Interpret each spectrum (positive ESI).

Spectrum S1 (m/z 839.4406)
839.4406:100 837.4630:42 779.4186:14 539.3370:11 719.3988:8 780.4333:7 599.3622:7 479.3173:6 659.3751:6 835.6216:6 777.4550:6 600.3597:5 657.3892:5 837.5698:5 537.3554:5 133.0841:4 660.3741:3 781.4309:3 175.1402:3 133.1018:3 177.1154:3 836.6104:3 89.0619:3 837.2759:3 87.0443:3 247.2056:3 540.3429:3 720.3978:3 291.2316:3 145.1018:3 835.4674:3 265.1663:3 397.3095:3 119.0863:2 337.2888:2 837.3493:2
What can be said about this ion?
Best ion formula, uncertain: C41H68NaO16+. A better scan would help confirm this. Elutes at 6.7 min.

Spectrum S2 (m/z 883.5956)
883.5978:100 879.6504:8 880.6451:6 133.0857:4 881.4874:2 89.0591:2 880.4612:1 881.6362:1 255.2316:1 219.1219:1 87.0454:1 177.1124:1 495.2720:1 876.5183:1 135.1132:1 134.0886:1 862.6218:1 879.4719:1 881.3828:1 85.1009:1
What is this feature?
Best ion formula, uncertain: C43H88NaO16+. Another ion of the same compound would help confirm this. Elutes at 6.7 min.

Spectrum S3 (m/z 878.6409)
878.6451:100[precursor] 133.0862:28 89.0600:21[C4H9O2+] 815.4389:10 177.1122:9 861.6201:5 395.2952:5[C27H39O2+] 131.0686:4 117.0928:4 221.1433:4 247.2006:3 183.2122:3 227.2351:3[C15H31O+] 85.1010:3[C6H13+] 132.0901:3 515.3284:3 823.4987:3 455.3065:3 521.3656:3 817.4440:3 145.1011:3[C11H13+] 157.0966:3 293.2111:3[C18H29O3+] 315.2884:3[C19H39O3+] 875.8156:3 127.1490:3 697.4288:3 862.6226:3 103.0363:2 664.8549:2 199.1490:2 309.1963:2 821.4846:2 97.1010:2[C7H13+] 115.0796:2 120.0914:2
Best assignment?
Tentatively CCCCCCCCCCCCCOCCOCCOCCOCCOCCOCCOCCOCCOCCOCCOCCOCCOCCOCCOCCO or a related isomer (C43H88O16, [M+NH4]+). Estimated probability 0.68. Elutes at 6.7 min.
Structure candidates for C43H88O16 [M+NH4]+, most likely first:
CCCCCCCCCCCCCOCCOCCOCCOCCOCCOCCOCCOCCOCCOCCOCCOCCOCCOCCOCCO: 0.68
not listed: 0.32

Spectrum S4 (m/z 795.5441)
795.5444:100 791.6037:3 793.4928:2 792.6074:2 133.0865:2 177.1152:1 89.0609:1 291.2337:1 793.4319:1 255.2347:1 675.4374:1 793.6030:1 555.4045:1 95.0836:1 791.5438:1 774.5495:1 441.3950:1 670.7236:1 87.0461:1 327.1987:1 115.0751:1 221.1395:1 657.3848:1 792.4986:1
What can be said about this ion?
Best ion formula, uncertain: C39H80NaO14+. Another ion of the same compound would help confirm this. Elutes at 6.7 min.

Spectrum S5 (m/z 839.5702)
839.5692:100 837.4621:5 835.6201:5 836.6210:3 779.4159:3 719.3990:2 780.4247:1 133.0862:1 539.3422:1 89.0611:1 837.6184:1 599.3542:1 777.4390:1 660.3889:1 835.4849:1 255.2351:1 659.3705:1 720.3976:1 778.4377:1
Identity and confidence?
Best ion formula, uncertain: C41H84NaO15+. Another ion of the same compound would help confirm this. Elutes at 6.7 min.

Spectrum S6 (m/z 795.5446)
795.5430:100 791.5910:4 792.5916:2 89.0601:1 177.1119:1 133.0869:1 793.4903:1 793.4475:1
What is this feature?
The ion is C39H80NaO14+. Another ion of the same compound would help confirm this. Elutes at 6.8 min.

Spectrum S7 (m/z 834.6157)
834.6157:100[precursor] 133.0860:20 89.0597:20[C4H9O2+] 177.1118:13 85.1016:8[C6H13+] 779.4160:7 87.0435:6[C4H7O2+] 719.3936:5 134.0907:5 818.6002:5 817.5813:4 539.3401:4 777.4378:4 659.3770:4 117.0913:3[C6H13O2+] 173.1343:3 227.2348:3 183.2092:3 660.3906:3 315.2874:3[C19H39O3+] 271.2648:3 309.1865:3 717.4103:3 597.3797:2 395.3349:2 145.0975:2 337.2918:2 147.1165:2[C11H15+] 778.4393:2 90.0646:2 479.3167:2 599.3965:2 103.0395:2[C4H7O3+] 832.5709:2 195.1171:2[C15H15+] 221.1358:2
Identity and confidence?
Best ion formula, uncertain: C41H88NO15+. A better scan would help confirm this. Estimated probability 0.74. Elutes at 6.8 min.
Structure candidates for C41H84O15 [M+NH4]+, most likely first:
CCCCCCCCCCCCCOCCOCCOCCOCCOCCOCCOCCOCCOCCOCCOCCOCCOCCOCCO: 0.30
not listed: 0.70

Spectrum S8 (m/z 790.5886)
790.5884:100[precursor] 89.0605:29[C4H9O2+] 133.0865:22 177.1124:14 773.5630:9[C39H81O14+ (NH3 lost)] 85.1028:5 788.5173:3 183.2082:3 255.2355:3 775.5741:3 271.2625:2[C17H35O2+] 87.0400:2 774.5574:2[C38H80NO14+ (CH4 lost)] 99.1192:2 178.1195:2 113.1282:2 97.0997:2 161.1200:2 227.2380:2 247.2039:2[C17H27O+] 117.0933:2 729.5272:2 134.0880:2 787.4638:2 222.1454:1 788.3495:1 309.2589:1[C23H33+] 127.1491:1 83.0843:1 221.1416:1 591.3502:1 787.8157:1 143.0848:1[C11H11+] 173.0856:1 747.4230:1 353.1964:1[C19H29O6+]
Which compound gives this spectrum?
C39H84NO14+; most likely C39H80O14 as [M+NH4]+. No structure assigned. Estimated probability 0.88. Elutes at 6.8 min.
Structure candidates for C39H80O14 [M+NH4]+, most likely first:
CCCCCCCCCCCCCOCCOCCOCCOCCOCCOCCOCCOCCOCCOCCOCCOCCOCCO: 0.37
CC(C)CCCCCCCCCCOCCOCCOCCOCCOCCOCCOCCOCCOCCOCCOCCOCCOCCO: 0.06
not listed: 0.57

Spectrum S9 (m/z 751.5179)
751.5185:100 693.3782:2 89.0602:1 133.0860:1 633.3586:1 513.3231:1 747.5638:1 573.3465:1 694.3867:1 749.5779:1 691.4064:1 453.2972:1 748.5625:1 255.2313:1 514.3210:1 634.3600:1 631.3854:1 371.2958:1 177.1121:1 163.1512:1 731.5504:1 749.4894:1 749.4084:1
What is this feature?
The ion is C37H76NaO13+. Another ion of the same compound would help confirm this. Elutes at 6.8 min.

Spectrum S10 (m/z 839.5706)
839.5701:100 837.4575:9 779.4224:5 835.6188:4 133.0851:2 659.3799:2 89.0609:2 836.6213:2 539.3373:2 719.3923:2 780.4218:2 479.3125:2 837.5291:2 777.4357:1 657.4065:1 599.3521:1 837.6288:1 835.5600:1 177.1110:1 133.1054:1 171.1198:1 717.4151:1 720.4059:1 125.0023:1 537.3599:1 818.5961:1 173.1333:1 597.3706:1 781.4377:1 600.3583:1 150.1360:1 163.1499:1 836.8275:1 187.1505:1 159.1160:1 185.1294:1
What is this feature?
Best ion formula, uncertain: C41H84NaO15+. Another ion of the same compound would help confirm this. Elutes at 6.8 min.

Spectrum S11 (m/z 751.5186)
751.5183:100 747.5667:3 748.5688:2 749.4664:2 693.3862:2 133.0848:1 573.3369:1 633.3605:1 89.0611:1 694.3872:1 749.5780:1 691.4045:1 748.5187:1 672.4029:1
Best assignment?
The ion is C37H76NaO13+. Another ion of the same compound would help confirm this. Elutes at 6.8 min.

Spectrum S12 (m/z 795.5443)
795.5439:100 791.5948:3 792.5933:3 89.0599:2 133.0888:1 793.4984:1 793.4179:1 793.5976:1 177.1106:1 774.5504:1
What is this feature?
The ion is C39H80NaO14+. Another ion of the same compound would help confirm this. Elutes at 6.8 min.

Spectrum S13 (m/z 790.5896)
790.5868:100[precursor] 89.0594:31[C4H9O2+] 133.0864:20 773.5641:8[C39H81O14+ (NH3 lost)] 183.2124:8 87.0422:7 177.1166:7 291.2278:6 787.4727:6 161.1211:5 221.1449:4 175.0957:4[C8H15O4+] 729.5426:4 134.0881:4 227.2361:4[C15H31O+] 131.0708:4[C6H11O3+] 788.4929:4 774.5655:3 255.2344:3 730.5474:3 219.1230:3[C10H19O5+] 735.4761:3 181.1036:3 183.1081:3 788.5300:3 671.4073:3 787.5337:3 789.0111:3 787.3260:3 315.2903:3[C19H39O3+] 271.2578:2 788.5800:2 145.1031:2 134.0609:2 241.0594:2 265.1609:2
What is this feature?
Best ion formula, uncertain: C39H84NO14+. Estimated probability 0.58. Elutes at 6.8 min.
Structure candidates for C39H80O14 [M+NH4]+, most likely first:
CCCCCCCCCCCCCOCCOCCOCCOCCOCCOCCOCCOCCOCCOCCOCCOCCOCCO: 0.08
CC(C)CCCCCCCCCCOCCOCCOCCOCCOCCOCCOCCOCCOCCOCCOCCOCCOCCO: 0.05
not listed: 0.87

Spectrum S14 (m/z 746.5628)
746.5646:100[precursor] 89.0604:26[C4H9O2+] 133.0862:24 177.1132:10 729.5380:8[C37H77O13+ (NH3 lost)] 730.5446:5 271.2701:4 85.1012:4[C6H13+] 255.2341:4 131.0726:3 183.2139:3 315.2907:3 247.2076:3 744.5009:2 135.0984:2 161.1361:2 691.4619:2 691.4006:2 227.2359:2[C15H31O+] 87.0457:2 127.1474:2[C9H19+] 175.0941:2 221.1384:2[C10H21O5+] 324.1849:2 189.1616:2 121.1019:2[C9H13+] 279.1511:2 407.1945:2 491.3319:2 612.3743:2 683.3946:1 147.0612:1 248.2095:1 219.1418:1 500.8027:1 744.2330:1
Which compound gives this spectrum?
C37H80NO13+; most likely C37H76O13 as [M+NH4]+. No structure assigned. Estimated probability 0.75. Elutes at 6.8 min.
Structure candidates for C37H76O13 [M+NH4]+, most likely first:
CCCCCCCCCCCCCOCCOCCOCCOCCOCCOCCOCCOCCOCCOCCOCCOCCO: 0.22
CC(C)CCCCCCCCCCOCCOCCOCCOCCOCCOCCOCCOCCOCCOCCOCCOCCO: 0.05
not listed: 0.73

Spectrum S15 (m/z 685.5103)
255.2328:100[C16H31O2+] 89.0600:23[C4H9O2+] 685.5098:20[precursor] 133.0853:20 256.2371:12 177.1116:11 669.4749:9[C34H69O12+ (CH4 lost)] 271.2627:6[C17H35O2+] 85.1018:4[C6H13+] 503.3095:4 315.2934:4 265.1640:3 221.1376:3 87.0455:3 131.0708:3 90.0632:2 683.3906:2 183.2149:2
Identity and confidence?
Best ion formula, uncertain: C35H73O12+. Estimated probability 0.61. Elutes at 6.8 min.
Structure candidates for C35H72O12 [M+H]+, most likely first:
CCCCCCCCCCCCCOCCOCCOCCOCCOCCOCCOCCOCCOCCOCCOCCO: 0.44
not listed: 0.56

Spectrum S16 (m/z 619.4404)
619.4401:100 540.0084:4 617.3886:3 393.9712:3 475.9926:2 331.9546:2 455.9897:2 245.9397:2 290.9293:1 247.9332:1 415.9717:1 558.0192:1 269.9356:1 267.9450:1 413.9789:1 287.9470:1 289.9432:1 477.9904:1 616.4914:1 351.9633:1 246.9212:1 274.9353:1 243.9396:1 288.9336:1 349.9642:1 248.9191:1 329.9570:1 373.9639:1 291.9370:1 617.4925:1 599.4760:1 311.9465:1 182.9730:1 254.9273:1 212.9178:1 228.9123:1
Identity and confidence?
Best ion formula, uncertain: C31H64NaO10+. Another ion of the same compound would help confirm this. Elutes at 6.8 min.

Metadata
Organism or sample type: Homo sapiens
Acquired on: maXis impact HD
Study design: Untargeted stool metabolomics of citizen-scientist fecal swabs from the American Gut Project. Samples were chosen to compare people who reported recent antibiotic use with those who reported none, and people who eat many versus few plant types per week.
Extract: 90% ethanol-water
Method: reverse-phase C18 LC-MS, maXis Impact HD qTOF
Material: stool (fecal swab)
Title: American Gut Phase 1 - Metabolomics
Accession: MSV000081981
